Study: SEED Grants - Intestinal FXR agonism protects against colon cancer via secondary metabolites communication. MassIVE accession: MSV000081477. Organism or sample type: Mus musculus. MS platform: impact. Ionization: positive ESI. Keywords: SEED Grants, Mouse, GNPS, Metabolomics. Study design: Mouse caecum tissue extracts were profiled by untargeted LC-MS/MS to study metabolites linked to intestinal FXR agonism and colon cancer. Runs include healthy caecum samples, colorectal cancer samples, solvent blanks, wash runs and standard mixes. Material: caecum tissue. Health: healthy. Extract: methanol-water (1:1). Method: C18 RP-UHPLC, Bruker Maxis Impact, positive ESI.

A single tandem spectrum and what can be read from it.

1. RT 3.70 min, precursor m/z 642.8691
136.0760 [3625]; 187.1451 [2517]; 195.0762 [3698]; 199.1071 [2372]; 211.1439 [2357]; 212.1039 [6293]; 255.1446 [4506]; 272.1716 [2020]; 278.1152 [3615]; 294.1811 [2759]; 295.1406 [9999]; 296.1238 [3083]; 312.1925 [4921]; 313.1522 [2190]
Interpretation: By mass alone: 136.0760 C8H10NO+.
